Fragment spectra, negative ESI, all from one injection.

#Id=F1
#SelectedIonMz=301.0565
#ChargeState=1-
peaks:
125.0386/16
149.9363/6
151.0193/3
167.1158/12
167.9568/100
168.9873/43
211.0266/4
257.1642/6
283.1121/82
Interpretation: Reads as inorganic or metal-containing ion. A better scan would help confirm this. RT = 1872 s CE 35.

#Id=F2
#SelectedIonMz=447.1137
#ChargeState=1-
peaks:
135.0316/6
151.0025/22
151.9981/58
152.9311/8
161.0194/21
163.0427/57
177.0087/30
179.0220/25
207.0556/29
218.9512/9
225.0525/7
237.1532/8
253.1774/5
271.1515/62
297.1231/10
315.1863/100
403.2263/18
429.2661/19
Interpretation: Composition C18H23O13-; not identified further. A better scan would help confirm this. Some main peaks are unassigned, so the spectrum may be mixed. RT = 1876 s CE 35.

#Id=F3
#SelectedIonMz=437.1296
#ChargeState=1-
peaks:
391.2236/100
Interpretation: Best ion formula, uncertain: C17H25O13-. A better scan would help confirm this. Some main peaks are unassigned, so the spectrum may be mixed. RT = 1881 s CE 35.

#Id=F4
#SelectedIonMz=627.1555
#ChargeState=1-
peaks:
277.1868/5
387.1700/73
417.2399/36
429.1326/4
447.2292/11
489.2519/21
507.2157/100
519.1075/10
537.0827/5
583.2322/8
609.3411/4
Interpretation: Best ion formula, uncertain: C27H31O17-. A better scan would help confirm this. Some main peaks are unassigned, so the spectrum may be mixed. RT = 1895 s CE 35.

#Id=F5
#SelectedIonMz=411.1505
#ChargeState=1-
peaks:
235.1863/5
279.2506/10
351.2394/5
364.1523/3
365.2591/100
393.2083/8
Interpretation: Composition C16H27O12-; not identified further. A better scan would help confirm this. Some main peaks are unassigned, so the spectrum may be mixed. RT = 1895 s CE 35.

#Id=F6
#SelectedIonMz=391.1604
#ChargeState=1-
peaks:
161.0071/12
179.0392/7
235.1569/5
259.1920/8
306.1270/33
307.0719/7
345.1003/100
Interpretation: Best ion formula, uncertain: C17H27O10-. A better scan would help confirm this. Some main peaks are unassigned, so the spectrum may be mixed. RT = 1898 s CE 35.

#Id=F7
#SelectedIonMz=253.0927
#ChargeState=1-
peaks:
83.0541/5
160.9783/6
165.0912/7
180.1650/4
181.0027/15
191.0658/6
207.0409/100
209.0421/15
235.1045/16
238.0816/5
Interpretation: Best ion formula, uncertain: C9H17O8-. A better scan would help confirm this. Some main peaks are unassigned, so the spectrum may be mixed. RT = 1898 s CE 35.

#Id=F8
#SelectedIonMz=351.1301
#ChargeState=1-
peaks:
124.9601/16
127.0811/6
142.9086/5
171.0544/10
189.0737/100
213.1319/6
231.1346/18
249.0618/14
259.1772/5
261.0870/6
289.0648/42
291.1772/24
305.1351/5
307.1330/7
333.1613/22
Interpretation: Best ion formula, uncertain: C14H23O10-. A better scan would help confirm this. Some main peaks are unassigned, so the spectrum may be mixed. RT = 1902 s CE 35.

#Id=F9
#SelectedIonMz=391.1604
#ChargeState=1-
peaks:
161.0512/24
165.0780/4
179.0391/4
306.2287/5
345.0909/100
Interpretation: Best ion formula, uncertain: C17H27O10-. A better scan would help confirm this. Some main peaks are unassigned, so the spectrum may be mixed. RT = 1921 s CE 35.

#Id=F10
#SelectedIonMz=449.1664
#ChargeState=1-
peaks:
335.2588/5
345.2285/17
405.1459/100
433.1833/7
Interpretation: Best ion formula, uncertain: C19H29O12-. Some main peaks are unassigned, so the spectrum may be mixed. RT = 1922 s CE 35.

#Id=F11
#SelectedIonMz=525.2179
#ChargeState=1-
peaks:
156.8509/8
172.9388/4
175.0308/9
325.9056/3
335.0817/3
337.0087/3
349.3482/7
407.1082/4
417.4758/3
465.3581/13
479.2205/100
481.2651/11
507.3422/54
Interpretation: Best ion formula, uncertain: C22H37O14-. A better scan would help confirm this. Some main peaks are unassigned, so the spectrum may be mixed. RT = 1926 s CE 35.

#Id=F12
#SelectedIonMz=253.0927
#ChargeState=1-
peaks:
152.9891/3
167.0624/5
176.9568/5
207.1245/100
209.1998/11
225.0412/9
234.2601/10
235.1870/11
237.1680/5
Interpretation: Best ion formula, uncertain: C9H17O8-. A better scan would help confirm this. Some main peaks are unassigned, so the spectrum may be mixed. RT = 1926 s CE 35.

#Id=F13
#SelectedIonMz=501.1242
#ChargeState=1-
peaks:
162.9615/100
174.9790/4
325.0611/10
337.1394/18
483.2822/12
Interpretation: Composition C21H25O14-; not identified further. A better scan would help confirm this. Some main peaks are unassigned, so the spectrum may be mixed. RT = 1940 s CE 35.

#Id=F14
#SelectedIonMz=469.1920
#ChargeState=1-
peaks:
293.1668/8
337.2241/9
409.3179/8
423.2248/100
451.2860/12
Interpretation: Composition C19H33O13-; not identified further. A better scan would help confirm this. Some main peaks are unassigned, so the spectrum may be mixed. RT = 1945 s CE 35.

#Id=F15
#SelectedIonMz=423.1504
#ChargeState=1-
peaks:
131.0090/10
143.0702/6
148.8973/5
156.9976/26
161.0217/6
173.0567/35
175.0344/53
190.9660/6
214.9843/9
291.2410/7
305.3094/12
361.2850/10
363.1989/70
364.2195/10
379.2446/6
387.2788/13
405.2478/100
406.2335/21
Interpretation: Composition C17H27O12-; not identified further. A better scan would help confirm this. Some main peaks are unassigned, so the spectrum may be mixed. RT = 1945 s CE 35.

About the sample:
Listed for the study as a whole: Petroselinum crispum, blank sample
Instrument: LTQ-FT (Thermo Fisher Scientific)
Sample: organism: Petroselinum crispum; treatment: cultivation shelf grown; cultivar: Paramount; tissue: shoot
Dataset: LC-MS analysis of parsley
Accession: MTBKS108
